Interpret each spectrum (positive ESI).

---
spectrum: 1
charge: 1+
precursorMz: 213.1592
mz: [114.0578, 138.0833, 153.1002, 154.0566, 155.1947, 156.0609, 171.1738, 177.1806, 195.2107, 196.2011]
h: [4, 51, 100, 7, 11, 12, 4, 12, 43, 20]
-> Ion formula C11H21N2O2+; adduct and structure open. This scan alone may not settle the call. Some main peaks are unassigned, so the spectrum may be mixed. tR 16.5 min.

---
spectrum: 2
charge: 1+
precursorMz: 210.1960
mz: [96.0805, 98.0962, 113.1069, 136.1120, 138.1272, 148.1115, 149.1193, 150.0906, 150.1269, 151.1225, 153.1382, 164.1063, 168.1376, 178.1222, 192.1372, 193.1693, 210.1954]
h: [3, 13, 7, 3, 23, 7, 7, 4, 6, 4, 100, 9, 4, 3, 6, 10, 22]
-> Ion C12H24N3+, likely [M+H]+ of C12H23N3; structure open. (p = 0.85). tR 17.4 min.
Peak formulas, by exact mass: 98.0962 = C6H12N+; 113.1069 = C6H13N2+ (C6H11N lost); 138.1272 = C9H16N+ (C3H8N2 lost); 150.1269 = C10H16N+ (C2H8N2 lost); 153.1382 = C9H17N2+ (C3H7N lost); 193.1693 = C12H21N2+ (NH3 lost); 210.1954 = C12H24N3+ (precursor)

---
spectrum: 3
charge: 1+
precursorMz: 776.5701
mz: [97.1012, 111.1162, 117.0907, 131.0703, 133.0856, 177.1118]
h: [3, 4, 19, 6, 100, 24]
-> Tentatively CCCCCCCCCCCCOCCOCCOCCOCCOCCOCCOCCOCCOCCOCCOCCOCCOCCO or a related isomer (C38H78O14, [M+NH4]+). Likely class: Organooxygen compounds. (p = 0.55). tR 17.9 min.
Ranked candidates for C38H78O14 [M+NH4]+: 0.55 CCCCCCCCCCCCOCCOCCOCCOCCOCCOCCOCCOCCOCCOCCOCCOCCOCCO; 0.45 something else
Peak formulas, by exact mass: 111.1162 = C8H15+; 117.0907 = C6H13O2+; 131.0703 = C6H11O3+; 133.0856 = C6H13O3+; 177.1118 = C8H17O4+

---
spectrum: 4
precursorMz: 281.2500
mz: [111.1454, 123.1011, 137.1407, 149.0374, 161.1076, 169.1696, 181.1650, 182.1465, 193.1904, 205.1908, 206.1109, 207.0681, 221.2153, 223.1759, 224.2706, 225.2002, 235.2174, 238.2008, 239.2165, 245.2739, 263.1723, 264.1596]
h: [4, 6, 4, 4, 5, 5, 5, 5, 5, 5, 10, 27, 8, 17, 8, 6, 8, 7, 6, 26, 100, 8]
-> Mass differences fit HCl to 245.2739. tR 15.9 min.

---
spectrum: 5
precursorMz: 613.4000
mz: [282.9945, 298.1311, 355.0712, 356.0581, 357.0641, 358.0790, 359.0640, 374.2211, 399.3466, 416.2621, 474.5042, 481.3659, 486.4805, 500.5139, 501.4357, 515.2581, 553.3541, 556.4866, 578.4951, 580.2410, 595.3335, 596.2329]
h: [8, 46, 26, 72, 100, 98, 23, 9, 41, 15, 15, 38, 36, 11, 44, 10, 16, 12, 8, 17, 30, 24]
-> Tentative composition C32H57N2O9+. This scan alone may not settle the call. Some main peaks are unassigned, so the spectrum may be mixed. tR 16.1 min.

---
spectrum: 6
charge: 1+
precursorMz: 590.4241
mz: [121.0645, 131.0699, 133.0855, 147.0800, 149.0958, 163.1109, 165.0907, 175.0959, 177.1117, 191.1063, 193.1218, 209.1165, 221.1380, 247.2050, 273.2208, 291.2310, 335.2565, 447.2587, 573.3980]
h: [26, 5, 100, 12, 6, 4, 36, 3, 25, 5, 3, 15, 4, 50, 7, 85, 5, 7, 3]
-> Tentatively CCCCCCCCCc1ccc(OCCOCCOCCOCCOCCOCCOCCOCCO)cc1 or a related isomer (C31H56O9, [M+NH4]+). (p = 0.52). tR 17.0 min.
Ranked candidates for C31H56O9 [M+NH4]+: 0.29 CCCCCCCCCc1ccc(OCCOCCOCCOCCOCCOCCOCCOCCO)cc1; 0.06 CCCCCCC(C)(C)c1ccc(OCCOCCOCCOCCOCCOCCOCCOCCO)cc1; 0.04 CCC(C)CCC(CC)c1ccc(OCCOCCOCCOCCOCCOCCOCCOCCO)cc1; 0.04 CCCCC(CCCC)c1ccc(OCCOCCOCCOCCOCCOCCOCCOCCO)cc1; 0.03 CCCCCC(C)(CC)c1ccc(OCCOCCOCCOCCOCCOCCOCCOCCO)cc1; 0.54 something else
Peak formulas, by exact mass: 121.0645 = C8H9O+; 131.0699 = C6H11O3+; 147.0800 = C10H11O+; 149.0958 = C10H13O+; 165.0907 = C10H13O2+; 191.1063 = C12H15O2+; 209.1165 = C12H17O3+; 247.2050 = C17H27O+; 273.2208 = C19H29O+; 291.2310 = C19H31O2+; 447.2587 = C22H39O9+

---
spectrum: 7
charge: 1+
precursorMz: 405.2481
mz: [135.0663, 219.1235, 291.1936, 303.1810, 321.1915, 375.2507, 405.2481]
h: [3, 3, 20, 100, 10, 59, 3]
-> Formula candidates: C21H33N4O4+ (100% of fragment height). tR 16.7 min.

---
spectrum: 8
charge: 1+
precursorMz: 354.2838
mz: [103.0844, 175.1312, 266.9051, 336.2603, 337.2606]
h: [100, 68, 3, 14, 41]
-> No confident match or formula. tR 16.6 min.

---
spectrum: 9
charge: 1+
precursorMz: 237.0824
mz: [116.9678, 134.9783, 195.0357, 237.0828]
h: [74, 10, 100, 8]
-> Reads as calcium adduct ion (CaC8H21O3S+). (p = 0.93). tR 16.5 min.

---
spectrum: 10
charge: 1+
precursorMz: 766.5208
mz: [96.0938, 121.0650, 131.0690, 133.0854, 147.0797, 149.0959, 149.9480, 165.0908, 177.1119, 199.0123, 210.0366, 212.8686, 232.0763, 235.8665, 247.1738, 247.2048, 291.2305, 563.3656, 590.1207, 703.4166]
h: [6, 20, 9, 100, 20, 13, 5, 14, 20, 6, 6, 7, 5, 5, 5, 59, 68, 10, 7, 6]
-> Low-mass fragments fit 149.0959 C10H13O+, 121.0650 C8H9O+. tR 17.0 min.

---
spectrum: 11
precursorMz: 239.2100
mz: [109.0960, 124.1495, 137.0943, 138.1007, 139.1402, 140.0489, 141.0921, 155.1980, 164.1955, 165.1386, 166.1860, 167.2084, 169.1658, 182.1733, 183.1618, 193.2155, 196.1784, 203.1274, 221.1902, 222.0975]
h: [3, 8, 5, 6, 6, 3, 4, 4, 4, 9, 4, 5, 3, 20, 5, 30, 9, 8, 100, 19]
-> Ion formula C14H27N2O+; adduct and structure open. This scan alone may not settle the call. Some main peaks are unassigned, so the spectrum may be mixed. tR 16.6 min.

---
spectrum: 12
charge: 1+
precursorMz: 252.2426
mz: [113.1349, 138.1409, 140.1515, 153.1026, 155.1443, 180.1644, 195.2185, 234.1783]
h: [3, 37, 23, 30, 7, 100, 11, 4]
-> Ion formula C15H30N3+; adduct and structure open. This scan alone may not settle the call. Some main peaks are unassigned, so the spectrum may be mixed. tR 16.7 min.

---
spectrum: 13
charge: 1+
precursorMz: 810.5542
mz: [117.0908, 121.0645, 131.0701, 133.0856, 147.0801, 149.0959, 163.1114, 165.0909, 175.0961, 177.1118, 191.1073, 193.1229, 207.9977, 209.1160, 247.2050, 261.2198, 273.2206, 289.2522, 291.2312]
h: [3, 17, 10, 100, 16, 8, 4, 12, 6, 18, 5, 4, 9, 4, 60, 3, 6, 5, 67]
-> Tentatively CCCCCCCCCc1ccc(OCCOCCOCCOCCOCCOCCOCCOCCOCCOCCOCCOCCOCCO)cc1 or a related isomer (C41H76O14, [M+NH4]+). Likely class: Phenol ethers. (p = 0.53). tR 15.9 min.
Ranked candidates for C41H76O14 [M+NH4]+: 0.38 CCCCCCCCCc1ccc(OCCOCCOCCOCCOCCOCCOCCOCCOCCOCCOCCOCCOCCO)cc1; 0.06 CCC(C)CCC(CC)c1ccc(OCCOCCOCCOCCOCCOCCOCCOCCOCCOCCOCCOCCOCCO)cc1; 0.05 CCCCCCC(C)(C)c1ccc(OCCOCCOCCOCCOCCOCCOCCOCCOCCOCCOCCOCCOCCO)cc1; 0.04 CCCCCC(C)(CC)c1ccc(OCCOCCOCCOCCOCCOCCOCCOCCOCCOCCOCCOCCOCCO)cc1; 0.47 something else
Peak formulas, by exact mass: 121.0645 = C8H9O+; 131.0701 = C6H11O3+; 133.0856 = C6H13O3+; 147.0801 = C10H11O+; 149.0959 = C10H13O+; 163.1114 = C11H15O+; 165.0909 = C10H13O2+; 175.0961 = C8H15O4+; 177.1118 = C8H17O4+; 247.2050 = C17H27O+; 273.2206 = C19H29O+; 289.2522 = C20H33O+; 291.2312 = C19H31O2+

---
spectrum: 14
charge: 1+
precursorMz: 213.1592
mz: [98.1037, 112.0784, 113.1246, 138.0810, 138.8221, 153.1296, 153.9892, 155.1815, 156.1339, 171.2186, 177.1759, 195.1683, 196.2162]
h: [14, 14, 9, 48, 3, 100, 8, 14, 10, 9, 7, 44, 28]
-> Ion formula C11H21N2O2+; adduct and structure open. This scan alone may not settle the call. Some main peaks are unassigned, so the spectrum may be mixed. tR 17.5 min.

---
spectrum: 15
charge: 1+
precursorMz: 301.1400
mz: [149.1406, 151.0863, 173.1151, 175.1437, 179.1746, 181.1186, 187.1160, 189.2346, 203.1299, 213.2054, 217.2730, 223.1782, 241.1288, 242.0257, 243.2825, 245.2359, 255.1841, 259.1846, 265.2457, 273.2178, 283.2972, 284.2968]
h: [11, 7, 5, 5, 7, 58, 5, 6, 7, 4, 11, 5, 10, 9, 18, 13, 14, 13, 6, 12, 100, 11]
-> Ion formula C16H22NaO4+; adduct and structure open. Another ion of the same compound would help confirm this. Some main peaks are unassigned, so the spectrum may be mixed. tR 16.2 min.

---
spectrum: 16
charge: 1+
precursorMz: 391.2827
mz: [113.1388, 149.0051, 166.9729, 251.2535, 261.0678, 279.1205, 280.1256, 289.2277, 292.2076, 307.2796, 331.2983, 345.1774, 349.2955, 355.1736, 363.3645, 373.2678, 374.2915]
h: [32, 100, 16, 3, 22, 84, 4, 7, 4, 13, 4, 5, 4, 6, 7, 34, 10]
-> Ion formula C24H39O4+; adduct and structure open. This scan alone may not settle the call. Some main peaks are unassigned, so the spectrum may be mixed. tR 16.1 min.

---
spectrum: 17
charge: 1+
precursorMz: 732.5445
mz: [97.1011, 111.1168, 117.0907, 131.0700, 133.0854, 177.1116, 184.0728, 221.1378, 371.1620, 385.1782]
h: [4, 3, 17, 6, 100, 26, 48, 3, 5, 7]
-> Low-mass fragments fit 131.0700 C6H11O3+, 117.0907 C6H13O2+. tR 18.1 min.

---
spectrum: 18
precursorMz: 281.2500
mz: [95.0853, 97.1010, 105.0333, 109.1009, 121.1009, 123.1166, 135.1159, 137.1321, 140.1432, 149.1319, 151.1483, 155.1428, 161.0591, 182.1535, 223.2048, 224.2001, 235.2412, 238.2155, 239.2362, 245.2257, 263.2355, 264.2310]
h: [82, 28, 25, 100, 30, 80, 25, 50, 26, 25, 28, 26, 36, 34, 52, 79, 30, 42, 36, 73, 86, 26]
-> No annotation. tR 16.9 min.

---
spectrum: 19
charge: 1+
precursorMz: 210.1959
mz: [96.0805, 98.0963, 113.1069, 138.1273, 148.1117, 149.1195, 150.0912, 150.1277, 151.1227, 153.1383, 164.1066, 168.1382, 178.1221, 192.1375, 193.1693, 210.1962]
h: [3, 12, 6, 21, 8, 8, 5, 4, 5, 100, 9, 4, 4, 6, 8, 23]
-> Ion C12H24N3+, likely [M+H]+ of C12H23N3; structure open. (p = 0.85). tR 16.4 min.
Peak formulas, by exact mass: 98.0963 = C6H12N+; 113.1069 = C6H13N2+ (C6H11N lost); 138.1273 = C9H16N+ (C3H8N2 lost); 150.1277 = C10H16N+ (C2H8N2 lost); 151.1227 = C9H15N2+ (C3H9N lost); 153.1383 = C9H17N2+ (C3H7N lost); 193.1693 = C12H21N2+ (NH3 lost); 210.1962 = C12H24N3+ (precursor)

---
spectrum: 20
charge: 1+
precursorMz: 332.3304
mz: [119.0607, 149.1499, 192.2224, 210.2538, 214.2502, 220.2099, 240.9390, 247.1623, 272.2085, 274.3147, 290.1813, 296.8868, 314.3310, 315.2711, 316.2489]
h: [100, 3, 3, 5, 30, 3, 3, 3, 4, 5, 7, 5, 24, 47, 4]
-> Ion formula C23H42N+; adduct and structure open. This scan alone may not settle the call. Some main peaks are unassigned, so the spectrum may be mixed. tR 17.3 min.

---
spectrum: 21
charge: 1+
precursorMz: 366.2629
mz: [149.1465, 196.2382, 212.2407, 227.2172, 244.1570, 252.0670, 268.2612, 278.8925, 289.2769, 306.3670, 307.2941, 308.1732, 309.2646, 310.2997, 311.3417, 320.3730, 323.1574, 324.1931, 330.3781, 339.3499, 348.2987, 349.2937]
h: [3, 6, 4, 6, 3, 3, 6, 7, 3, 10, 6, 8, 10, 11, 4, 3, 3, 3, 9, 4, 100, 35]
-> Tentative composition C21H36NO4+. This scan alone may not settle the call. Some main peaks are unassigned, so the spectrum may be mixed. tR 17.4 min.

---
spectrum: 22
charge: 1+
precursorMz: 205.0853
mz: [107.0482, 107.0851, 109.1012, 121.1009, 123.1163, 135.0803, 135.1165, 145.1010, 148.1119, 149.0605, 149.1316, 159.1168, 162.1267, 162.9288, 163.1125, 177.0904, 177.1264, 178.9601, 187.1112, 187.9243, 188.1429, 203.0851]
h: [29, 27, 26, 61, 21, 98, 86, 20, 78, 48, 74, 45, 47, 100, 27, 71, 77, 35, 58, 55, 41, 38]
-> Tentative composition C12H13O3+. This scan alone may not settle the call. tR 16.1 min.

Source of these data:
Organism or sample type: Homo sapiens
Mass spectrometer: LTQ Orbitrap Velos
Preparation in this study: MPLEx chloroform/methanol extraction; lipid (organic) phase analysed by LC-MS/MS on LTQ Orbitrap Velos, positive mode, HSS T3 column.
This injection: treatment: mock infection; extract: MPLEx chloroform/methanol, organic phase; time: 12 h; material: primary human airway epithelial cells; method: lipidomics, positive mode, LTQ Orbitrap Velos, HSS T3 column
Dataset: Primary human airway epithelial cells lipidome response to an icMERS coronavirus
